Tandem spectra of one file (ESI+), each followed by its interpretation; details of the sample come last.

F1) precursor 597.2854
83.0861 10 C6H11+
87.0446 12 C4H7O2+
89.0602 58 C4H9O2+
101.0601 11 C5H9O2+
115.0755 9 C6H11O2+
117.0912 18 C6H13O2+
133.0860 30
177.1120 9 C8H17O4+
211.0941 16 C9H16NaO4+
227.1311 10
325.1351 22
409.1827 19 C19H30NaO8+
519.3499 49
597.2860 100 C28H46NaO12+ (precursor)
What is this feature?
Best ion formula, uncertain: C28H46NaO12+. RT 4.6 min.

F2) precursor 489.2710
81.0705 22 C6H9+
83.0861 83 C6H11+
89.0602 100
101.0601 56 C5H9O2+
111.0444 86 C6H7O2+
115.0756 77 C6H11O2+
125.0000 75
129.0547 97 C6H9O3+
133.0860 36
141.0910 21 C8H13O2+
147.0652 67 C6H11O4+
169.0261 28
211.1328 61 C12H19O3+
229.1433 87 C12H21O4+
What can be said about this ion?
Best ion formula, uncertain: C25H37N4O6+. This spectrum alone may not be enough to confirm it. (p = 0.53). RT 4.6 min.

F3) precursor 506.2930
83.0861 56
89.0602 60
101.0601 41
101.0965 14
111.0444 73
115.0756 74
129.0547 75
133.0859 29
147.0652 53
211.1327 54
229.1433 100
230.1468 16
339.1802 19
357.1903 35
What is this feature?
By mass alone: 129.0547 C6H9O3+, 115.0756 C6H11O2+, 111.0444 C6H7O2+, 101.0965 C6H13O+, 101.0601 C5H9O2+, 89.0602 C4H9O2+, 83.0861 C6H11+. Possible markers: 89.0602 (polyethylene glycol unit). RT 4.6 min.

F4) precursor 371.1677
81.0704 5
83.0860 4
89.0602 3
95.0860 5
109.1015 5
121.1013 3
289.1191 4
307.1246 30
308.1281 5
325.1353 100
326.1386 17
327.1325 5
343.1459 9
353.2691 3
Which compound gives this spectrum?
By mass alone: 109.1015 C8H13+, 95.0860 C7H11+, 81.0704 C6H9+. RT 4.6 min.

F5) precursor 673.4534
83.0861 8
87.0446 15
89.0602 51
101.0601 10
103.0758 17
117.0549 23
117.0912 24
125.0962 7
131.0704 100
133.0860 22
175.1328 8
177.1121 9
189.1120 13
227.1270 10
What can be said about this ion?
By mass alone: 131.0704 C6H11O3+, 125.0962 C8H13O+, 117.0912 C6H13O2+, 117.0549 C5H9O3+, 103.0758 C5H11O2+, 101.0601 C5H9O2+, 89.0602 C4H9O2+, 87.0446 C4H7O2+, 83.0861 C6H11+. Possible markers: 89.0602 (polyethylene glycol unit). Candidate ion formulas, none certain: C36H65O11+ (89% of fragment height). RT 4.6 min.

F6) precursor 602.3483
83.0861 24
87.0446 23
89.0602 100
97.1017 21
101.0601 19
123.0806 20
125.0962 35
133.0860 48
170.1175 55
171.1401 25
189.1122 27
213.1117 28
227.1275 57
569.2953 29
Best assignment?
By mass alone: 125.0962 C8H13O+, 123.0806 C8H11O+, 101.0601 C5H9O2+, 97.1017 C7H13+, 89.0602 C4H9O2+, 87.0446 C4H7O2+, 83.0861 C6H11+. Possible markers: 89.0602 (polyethylene glycol unit). RT 4.6 min.

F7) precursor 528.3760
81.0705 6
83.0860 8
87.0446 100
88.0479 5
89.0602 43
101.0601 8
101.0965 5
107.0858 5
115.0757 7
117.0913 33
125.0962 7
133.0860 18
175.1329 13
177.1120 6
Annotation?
By mass alone: 125.0962 C8H13O+, 117.0913 C6H13O2+, 115.0757 C6H11O2+, 107.0858 C8H11+, 101.0965 C6H13O+, 101.0601 C5H9O2+, 89.0602 C4H9O2+, 87.0446 C4H7O2+, 83.0860 C6H11+, 81.0705 C6H9+. Possible markers: 89.0602 (polyethylene glycol unit). RT 4.6 min.

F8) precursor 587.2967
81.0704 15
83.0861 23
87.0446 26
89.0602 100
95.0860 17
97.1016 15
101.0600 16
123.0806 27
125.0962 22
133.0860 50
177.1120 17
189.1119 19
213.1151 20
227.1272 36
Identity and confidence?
By mass alone: 125.0962 C8H13O+, 123.0806 C8H11O+, 101.0600 C5H9O2+, 97.1016 C7H13+, 95.0860 C7H11+, 89.0602 C4H9O2+, 87.0446 C4H7O2+, 83.0861 C6H11+, 81.0704 C6H9+. Possible markers: 89.0602 (polyethylene glycol unit). Candidate ion formulas, none certain: C31H43N2O9+ (93% of fragment height). RT 4.6 min.

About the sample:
Listed for the study as a whole: Homo sapiens, environmental samples
Instrument: Orbitrap (Q-Exactive)
Preparation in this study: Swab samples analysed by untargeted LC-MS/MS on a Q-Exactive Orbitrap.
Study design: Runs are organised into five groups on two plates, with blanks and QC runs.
Sample: material: swab
